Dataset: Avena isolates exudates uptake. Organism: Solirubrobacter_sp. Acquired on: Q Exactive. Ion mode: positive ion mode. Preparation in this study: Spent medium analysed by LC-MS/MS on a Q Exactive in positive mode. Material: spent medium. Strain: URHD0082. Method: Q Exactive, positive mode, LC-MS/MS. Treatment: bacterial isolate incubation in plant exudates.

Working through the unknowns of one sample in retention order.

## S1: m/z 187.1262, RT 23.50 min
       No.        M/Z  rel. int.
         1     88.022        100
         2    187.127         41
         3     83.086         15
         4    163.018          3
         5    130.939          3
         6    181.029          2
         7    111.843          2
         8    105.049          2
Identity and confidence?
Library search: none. No confident formula. By mass alone: 83.086 C6H11+.

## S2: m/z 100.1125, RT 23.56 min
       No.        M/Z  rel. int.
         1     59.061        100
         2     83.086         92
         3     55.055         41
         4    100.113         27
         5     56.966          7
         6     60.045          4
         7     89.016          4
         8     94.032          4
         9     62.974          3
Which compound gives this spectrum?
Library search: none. No confident formula. By mass alone: 83.086 C6H11+, 55.055 C4H7+.

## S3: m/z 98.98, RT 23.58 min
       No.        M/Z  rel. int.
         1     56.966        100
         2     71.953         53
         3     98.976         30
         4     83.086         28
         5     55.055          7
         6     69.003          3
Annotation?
Reads as inorganic or metal-containing ion. (p = 0.80)

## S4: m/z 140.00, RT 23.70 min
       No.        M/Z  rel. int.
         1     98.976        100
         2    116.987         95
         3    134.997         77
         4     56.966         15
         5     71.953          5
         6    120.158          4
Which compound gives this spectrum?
Reads as inorganic or metal-containing ion. (p = 0.80)

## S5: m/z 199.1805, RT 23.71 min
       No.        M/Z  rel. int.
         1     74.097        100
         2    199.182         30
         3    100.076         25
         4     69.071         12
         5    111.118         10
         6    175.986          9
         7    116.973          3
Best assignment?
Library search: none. No confident formula. By mass alone: 111.118 C8H15+, 100.076 C5H10NO+, 74.097 C4H12N+, 69.071 C5H9+.

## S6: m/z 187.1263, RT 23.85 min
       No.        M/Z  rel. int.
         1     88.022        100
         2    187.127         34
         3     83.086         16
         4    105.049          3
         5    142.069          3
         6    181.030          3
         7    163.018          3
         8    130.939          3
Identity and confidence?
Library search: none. No confident formula. By mass alone: 83.086 C6H11+.

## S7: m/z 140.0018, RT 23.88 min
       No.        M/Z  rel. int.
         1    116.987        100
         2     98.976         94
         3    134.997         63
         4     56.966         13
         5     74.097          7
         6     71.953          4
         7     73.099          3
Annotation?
Reads as inorganic or metal-containing ion. (p = 0.80)

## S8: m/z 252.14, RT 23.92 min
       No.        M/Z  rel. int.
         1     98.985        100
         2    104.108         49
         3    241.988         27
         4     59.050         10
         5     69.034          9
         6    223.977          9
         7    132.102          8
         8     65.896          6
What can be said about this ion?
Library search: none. No confident formula. By mass alone: 104.108 C5H14NO+, 69.034 C4H5O+, 59.050 C3H7O+. Commonly read as 104.108 (choline), though other structures fit.

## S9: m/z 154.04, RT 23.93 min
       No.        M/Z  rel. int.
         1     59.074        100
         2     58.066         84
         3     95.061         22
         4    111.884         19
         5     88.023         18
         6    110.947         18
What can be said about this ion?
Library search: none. No confident formula.

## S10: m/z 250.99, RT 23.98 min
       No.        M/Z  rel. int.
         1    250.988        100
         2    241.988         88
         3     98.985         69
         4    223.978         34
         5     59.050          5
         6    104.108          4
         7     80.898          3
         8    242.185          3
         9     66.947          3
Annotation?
Reads as inorganic or metal-containing ion. (p = 0.80)

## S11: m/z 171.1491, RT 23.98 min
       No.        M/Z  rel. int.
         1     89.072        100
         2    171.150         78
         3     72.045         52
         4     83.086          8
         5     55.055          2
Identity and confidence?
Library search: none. No confident formula. By mass alone: 89.072 C3H9N2O+, 83.086 C6H11+, 72.045 C3H6NO+.

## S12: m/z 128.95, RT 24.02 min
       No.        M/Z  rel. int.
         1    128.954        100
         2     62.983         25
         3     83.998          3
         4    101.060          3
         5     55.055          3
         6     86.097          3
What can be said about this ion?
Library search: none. No confident formula.

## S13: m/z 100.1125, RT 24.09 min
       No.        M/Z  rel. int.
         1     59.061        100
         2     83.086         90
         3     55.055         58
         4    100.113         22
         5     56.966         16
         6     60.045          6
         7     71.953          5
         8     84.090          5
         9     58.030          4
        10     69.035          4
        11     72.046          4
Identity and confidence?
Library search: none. No confident formula. By mass alone: 83.086 C6H11+, 55.055 C4H7+.

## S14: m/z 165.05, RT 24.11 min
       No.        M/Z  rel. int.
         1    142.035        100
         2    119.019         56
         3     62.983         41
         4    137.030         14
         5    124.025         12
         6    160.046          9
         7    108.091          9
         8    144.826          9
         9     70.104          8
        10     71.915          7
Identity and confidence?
Likely magnesium adduct ion: MgC6H9N2O2+. A better scan would help confirm this. (p = 0.91)

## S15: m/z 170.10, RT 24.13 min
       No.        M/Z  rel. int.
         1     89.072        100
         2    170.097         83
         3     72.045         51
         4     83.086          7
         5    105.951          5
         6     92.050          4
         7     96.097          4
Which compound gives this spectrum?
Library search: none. No confident formula. By mass alone: 83.086 C6H11+.

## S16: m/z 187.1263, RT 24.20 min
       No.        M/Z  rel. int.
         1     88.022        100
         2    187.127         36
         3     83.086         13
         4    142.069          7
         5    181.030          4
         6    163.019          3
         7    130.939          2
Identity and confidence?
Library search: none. No confident formula. By mass alone: 83.086 C6H11+.

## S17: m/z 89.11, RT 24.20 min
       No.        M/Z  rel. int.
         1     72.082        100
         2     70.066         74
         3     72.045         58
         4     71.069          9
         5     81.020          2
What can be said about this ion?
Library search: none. No confident formula. By mass alone: 72.082 C4H10N+.

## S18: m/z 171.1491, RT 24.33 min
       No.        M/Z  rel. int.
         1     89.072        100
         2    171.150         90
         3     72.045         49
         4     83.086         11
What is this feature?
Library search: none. No confident formula. By mass alone: 89.072 C3H9N2O+, 83.086 C6H11+, 72.045 C3H6NO+.

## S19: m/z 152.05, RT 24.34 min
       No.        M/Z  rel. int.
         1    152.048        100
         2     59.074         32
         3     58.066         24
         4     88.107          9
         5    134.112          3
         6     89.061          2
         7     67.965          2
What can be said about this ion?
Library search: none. No confident formula. By mass alone: 89.061 C4H9O2+, 58.066 C3H8N+.

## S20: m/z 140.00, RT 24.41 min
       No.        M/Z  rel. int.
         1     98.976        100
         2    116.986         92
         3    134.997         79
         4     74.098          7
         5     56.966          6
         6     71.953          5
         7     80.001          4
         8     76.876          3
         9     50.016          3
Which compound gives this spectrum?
Reads as inorganic or metal-containing ion. (p = 0.80)

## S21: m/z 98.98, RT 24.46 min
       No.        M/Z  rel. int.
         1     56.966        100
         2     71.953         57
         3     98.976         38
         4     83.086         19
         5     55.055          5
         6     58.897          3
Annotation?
Reads as inorganic or metal-containing ion. (p = 0.80)

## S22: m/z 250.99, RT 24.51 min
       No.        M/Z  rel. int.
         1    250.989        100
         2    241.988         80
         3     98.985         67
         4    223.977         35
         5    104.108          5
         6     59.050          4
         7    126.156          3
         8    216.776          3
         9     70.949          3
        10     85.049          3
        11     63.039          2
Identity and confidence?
Reads as inorganic or metal-containing ion. (p = 0.80)

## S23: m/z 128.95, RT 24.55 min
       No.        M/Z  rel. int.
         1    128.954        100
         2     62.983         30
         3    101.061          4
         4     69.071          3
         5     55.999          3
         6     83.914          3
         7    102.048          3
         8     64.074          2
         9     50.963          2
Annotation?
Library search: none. No confident formula.

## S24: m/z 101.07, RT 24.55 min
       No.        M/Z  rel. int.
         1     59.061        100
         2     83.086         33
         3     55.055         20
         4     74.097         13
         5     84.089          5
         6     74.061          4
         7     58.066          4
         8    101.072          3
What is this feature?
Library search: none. No confident formula. By mass alone: 59.061 C2H7N2+, 55.055 C4H7+.

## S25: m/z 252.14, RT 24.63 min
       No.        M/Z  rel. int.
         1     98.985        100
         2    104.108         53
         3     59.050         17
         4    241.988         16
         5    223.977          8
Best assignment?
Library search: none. No confident formula. By mass alone: 104.108 C5H14NO+, 59.050 C3H7O+. Commonly read as 104.108 (choline), though other structures fit.
